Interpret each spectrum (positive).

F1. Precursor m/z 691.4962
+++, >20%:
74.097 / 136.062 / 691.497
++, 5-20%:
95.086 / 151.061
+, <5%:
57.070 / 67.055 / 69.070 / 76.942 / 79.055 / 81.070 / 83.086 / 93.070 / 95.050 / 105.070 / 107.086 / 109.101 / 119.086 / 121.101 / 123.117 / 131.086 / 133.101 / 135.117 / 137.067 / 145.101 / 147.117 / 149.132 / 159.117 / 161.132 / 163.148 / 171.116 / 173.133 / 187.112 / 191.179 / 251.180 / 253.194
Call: Tentative composition C35H72NaO11+. Another ion of the same compound would help confirm this. RT 617 s.

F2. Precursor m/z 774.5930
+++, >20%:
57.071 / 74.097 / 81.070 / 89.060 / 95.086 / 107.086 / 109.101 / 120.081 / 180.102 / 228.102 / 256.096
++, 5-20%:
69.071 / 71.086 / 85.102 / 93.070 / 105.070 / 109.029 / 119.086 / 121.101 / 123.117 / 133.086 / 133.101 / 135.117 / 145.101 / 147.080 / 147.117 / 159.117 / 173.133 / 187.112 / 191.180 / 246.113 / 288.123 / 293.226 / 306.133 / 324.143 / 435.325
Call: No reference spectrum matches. No formula scored well. By mass alone: 120.081 C8H10N+, 119.086 C9H11+, 109.101 C8H13+, 109.029 C6H5O2+, 107.086 C8H11+, 105.070 C8H9+, 95.086 C7H11+, 93.070 C7H9+, 89.060 C4H9O2+, 85.102 C6H13+, 81.070 C6H9+, 74.097 C4H12N+. RT 618 s.

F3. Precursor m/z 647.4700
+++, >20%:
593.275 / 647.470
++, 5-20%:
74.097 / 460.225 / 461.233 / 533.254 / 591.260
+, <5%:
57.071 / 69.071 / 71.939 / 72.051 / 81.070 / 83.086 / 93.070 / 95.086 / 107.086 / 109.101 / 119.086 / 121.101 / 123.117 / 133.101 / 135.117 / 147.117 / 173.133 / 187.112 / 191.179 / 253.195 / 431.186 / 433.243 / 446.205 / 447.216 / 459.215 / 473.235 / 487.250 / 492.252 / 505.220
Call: Ion formula C33H68NaO10+; adduct and structure open. Another ion of the same compound would help confirm this. RT 619 s.

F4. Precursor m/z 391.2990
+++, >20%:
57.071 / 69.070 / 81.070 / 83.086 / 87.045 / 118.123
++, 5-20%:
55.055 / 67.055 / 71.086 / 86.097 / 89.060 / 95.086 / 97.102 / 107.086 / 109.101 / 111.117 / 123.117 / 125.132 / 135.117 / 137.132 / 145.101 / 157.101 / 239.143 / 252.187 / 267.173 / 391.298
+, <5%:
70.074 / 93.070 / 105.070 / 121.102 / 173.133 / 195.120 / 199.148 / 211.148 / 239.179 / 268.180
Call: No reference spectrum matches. No formula scored well. By mass alone: 137.132 C10H17+, 125.132 C9H17+, 118.123 C6H16NO+, 111.117 C8H15+, 109.101 C8H13+, 107.086 C8H11+, 97.102 C7H13+, 95.086 C7H11+, 89.060 C4H9O2+, 87.045 C4H7O2+, 86.097 C5H12N+, 83.086 C6H11+, 81.070 C6H9+, 69.070 C5H9+. RT 619 s.

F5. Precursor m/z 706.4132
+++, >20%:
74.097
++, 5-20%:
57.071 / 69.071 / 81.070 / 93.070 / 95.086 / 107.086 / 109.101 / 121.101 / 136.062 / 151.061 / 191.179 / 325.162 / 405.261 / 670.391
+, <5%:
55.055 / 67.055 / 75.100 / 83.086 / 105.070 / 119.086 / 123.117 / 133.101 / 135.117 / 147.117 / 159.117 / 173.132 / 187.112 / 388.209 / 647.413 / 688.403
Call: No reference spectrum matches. Ranked ion formulas (unconfirmed): C34H56N7O9+ (score 0.12, explains 90%). By mass alone: 151.061 C6H7N4O+, 136.062 C5H6N5+, 109.101 C8H13+, 107.086 C8H11+, 95.086 C7H11+, 93.070 C7H9+, 81.070 C6H9+, 74.097 C4H12N+. RT 619 s.

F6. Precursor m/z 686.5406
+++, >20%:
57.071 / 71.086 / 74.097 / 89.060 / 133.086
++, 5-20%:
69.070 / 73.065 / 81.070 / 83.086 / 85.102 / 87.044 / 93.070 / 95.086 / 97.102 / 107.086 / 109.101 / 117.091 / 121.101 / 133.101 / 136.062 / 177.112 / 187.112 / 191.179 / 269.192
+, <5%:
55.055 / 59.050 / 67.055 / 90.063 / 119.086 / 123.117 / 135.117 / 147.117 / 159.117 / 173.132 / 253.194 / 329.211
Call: Tentative composition C35H76NO11+. RT 620 s.
Assigned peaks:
  55.055 C4H7+
  57.071 C4H9+
  59.050 C3H7O+
  67.055 C5H7+
  69.070 C5H9+
  71.086 C5H11+
  73.065 C4H9O+
  81.070 C6H9+
  83.086 C6H11+
  85.102 C6H13+
  87.044 C4H7O2+
  89.060 C4H9O2+
  93.070 C7H9+
  95.086 C7H11+
  97.102 C7H13+
  107.086 C8H11+
  109.101 C8H13+
  117.091 C6H13O2+
  119.086 C9H11+
  177.112 C8H17O4+
  187.112 C13H15O+
  191.179 C14H23+
  329.211 C21H29O3+

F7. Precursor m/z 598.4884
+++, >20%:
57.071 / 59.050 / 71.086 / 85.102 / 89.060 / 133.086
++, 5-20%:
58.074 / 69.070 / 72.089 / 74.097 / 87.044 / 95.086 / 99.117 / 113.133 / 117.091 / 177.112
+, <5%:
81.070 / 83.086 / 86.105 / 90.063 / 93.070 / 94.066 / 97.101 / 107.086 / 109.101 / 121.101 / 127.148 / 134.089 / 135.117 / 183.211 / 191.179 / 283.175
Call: Tentatively CCCCCCCCCCCCCCCOCCOCCOCCOCCOCCOCCOCCOCCO or a related isomer (C31H64O9, [M+NH4]+). RT 620 s.
Assigned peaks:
  57.071 C4H9+
  59.050 C3H7O+
  69.070 C5H9+
  71.086 C5H11+
  81.070 C6H9+
  83.086 C6H11+
  85.102 C6H13+
  87.044 C4H7O2+
  95.086 C7H11+
  99.117 C7H15+
  113.133 C8H17+
  117.091 C6H13O2+
  127.148 C9H19+
  283.175 C12H27O7+
Chance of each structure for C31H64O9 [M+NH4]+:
  CCCCCCCCCCCCOCC(C)OCC(C)OCC(C)OCCOCCOCCOCCOCCO (0.20)
  CCCCCCCCCCCCCCCOCCOCCOCCOCCOCCOCCOCCOCCO (0.12)
  CCCCCCCCCCCCCOCC(C)OCC(C)OCCOCCOCCOCCOCCOCCO (0.06)
  other (0.62)

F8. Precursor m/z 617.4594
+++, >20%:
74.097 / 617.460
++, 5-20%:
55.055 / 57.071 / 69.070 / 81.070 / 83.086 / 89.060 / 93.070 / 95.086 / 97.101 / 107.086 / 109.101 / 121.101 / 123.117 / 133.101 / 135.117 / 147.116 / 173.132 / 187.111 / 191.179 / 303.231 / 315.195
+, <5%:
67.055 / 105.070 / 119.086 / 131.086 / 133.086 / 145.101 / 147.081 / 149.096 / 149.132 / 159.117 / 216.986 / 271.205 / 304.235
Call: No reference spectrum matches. No formula scored well. By mass alone: 149.132 C11H17+, 149.096 C10H13O+, 119.086 C9H11+, 109.101 C8H13+, 107.086 C8H11+, 105.070 C8H9+, 97.101 C7H13+, 95.086 C7H11+, 93.070 C7H9+, 89.060 C4H9O2+, 83.086 C6H11+, 81.070 C6H9+, 74.097 C4H12N+, 69.070 C5H9+. RT 622 s.

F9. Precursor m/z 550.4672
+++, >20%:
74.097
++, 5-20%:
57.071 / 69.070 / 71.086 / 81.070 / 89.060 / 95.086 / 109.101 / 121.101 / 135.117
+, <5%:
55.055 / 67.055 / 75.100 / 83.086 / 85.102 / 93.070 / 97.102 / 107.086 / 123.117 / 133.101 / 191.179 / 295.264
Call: Tentative composition C30H64NO7+. RT 624 s.
Assigned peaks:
  57.071 C4H9+
  67.055 C5H7+
  69.070 C5H9+
  71.086 C5H11+
  81.070 C6H9+
  83.086 C6H11+
  85.102 C6H13+
  93.070 C7H9+
  95.086 C7H11+
  107.086 C8H11+
  109.101 C8H13+
  191.179 C14H23+

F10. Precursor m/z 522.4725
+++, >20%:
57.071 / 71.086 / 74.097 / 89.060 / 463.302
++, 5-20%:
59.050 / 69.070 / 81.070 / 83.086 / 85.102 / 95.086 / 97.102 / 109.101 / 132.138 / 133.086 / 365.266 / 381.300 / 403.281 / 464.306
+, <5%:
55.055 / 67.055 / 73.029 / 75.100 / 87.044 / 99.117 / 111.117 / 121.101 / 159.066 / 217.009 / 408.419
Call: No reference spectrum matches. No formula scored well. By mass alone: 132.138 C7H18NO+, 109.101 C8H13+, 97.102 C7H13+, 95.086 C7H11+, 89.060 C4H9O2+, 85.102 C6H13+, 83.086 C6H11+, 81.070 C6H9+, 74.097 C4H12N+, 71.086 C5H11+, 69.070 C5H9+. RT 627 s.

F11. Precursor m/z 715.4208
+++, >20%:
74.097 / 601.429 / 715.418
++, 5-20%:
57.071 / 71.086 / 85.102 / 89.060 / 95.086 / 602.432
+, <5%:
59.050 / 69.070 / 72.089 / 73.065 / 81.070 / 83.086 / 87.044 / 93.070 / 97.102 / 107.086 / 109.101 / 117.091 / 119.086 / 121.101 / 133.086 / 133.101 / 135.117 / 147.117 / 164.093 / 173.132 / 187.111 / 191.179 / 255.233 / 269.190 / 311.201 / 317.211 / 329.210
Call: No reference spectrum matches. No formula scored well. By mass alone: 119.086 C9H11+, 109.101 C8H13+, 107.086 C8H11+, 95.086 C7H11+, 93.070 C7H9+, 89.060 C4H9O2+, 87.044 C4H7O2+, 85.102 C6H13+, 83.086 C6H11+, 81.070 C6H9+, 74.097 C4H12N+, 73.065 C4H9O+, 71.086 C5H11+, 69.070 C5H9+. RT 628 s.

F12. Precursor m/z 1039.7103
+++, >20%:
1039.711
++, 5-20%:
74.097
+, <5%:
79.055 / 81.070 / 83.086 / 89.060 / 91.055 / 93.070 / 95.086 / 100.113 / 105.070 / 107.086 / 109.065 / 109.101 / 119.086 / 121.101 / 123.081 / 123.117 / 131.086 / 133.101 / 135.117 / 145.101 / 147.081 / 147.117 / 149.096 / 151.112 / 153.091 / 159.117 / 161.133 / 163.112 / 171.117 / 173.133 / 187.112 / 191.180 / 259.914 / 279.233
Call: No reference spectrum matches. No formula scored well. By mass alone: 163.112 C11H15O+, 161.133 C12H17+, 151.112 C10H15O+, 149.096 C10H13O+, 123.081 C8H11O+, 119.086 C9H11+, 109.101 C8H13+, 109.065 C7H9O+, 107.086 C8H11+, 105.070 C8H9+, 100.113 C6H14N+, 95.086 C7H11+, 93.070 C7H9+, 91.055 C7H7+, 89.060 C4H9O2+, 83.086 C6H11+, 81.070 C6H9+, 79.055 C6H7+, 74.097 C4H12N+. RT 628 s.

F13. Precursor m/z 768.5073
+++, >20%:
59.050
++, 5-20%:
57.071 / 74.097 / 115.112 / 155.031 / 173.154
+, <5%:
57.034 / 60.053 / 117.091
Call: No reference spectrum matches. No formula scored well. By mass alone: 173.154 C10H21O2+, 115.112 C7H15O+, 74.097 C4H12N+. RT 630 s.

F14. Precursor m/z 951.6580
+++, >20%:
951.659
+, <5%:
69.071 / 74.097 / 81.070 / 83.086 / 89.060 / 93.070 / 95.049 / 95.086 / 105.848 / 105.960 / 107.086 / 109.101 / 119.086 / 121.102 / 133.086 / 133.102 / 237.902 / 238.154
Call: Ion C48H96NaO16+, likely [M+Na]+ of C48H96O16; structure open. Another ion of the same compound would help confirm this. RT 630 s.
Assigned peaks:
  69.071 C5H9+
  81.070 C6H9+
  83.086 C6H11+
  89.060 C4H9O2+
  93.070 C7H9+
  95.049 C6H7O+
  95.086 C7H11+
  107.086 C8H11+
  109.101 C8H13+
  119.086 C9H11+
  951.659 precursor

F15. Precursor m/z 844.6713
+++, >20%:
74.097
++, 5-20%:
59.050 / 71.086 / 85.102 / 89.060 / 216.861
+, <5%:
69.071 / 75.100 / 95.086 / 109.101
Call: Tentative composition C44H94NO13+. The call may need more than this one scan. RT 631 s.
Assigned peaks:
  59.050 C3H7O+
  71.086 C5H11+
  85.102 C6H13+

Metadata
Source given for the study: environmental samples
Instrument: Q Exactive HF
Preparation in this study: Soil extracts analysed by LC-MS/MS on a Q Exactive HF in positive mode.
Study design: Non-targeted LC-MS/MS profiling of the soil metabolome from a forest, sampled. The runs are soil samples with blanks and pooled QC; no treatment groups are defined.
Setting: forest
Material: forest soil
Method: positive mode LC-MS/MS, Q Exactive HF
Data set: Tuebingen Forest Soil Meta-Metabolome
Tags: Soil, Meta-Metabolome
MassIVE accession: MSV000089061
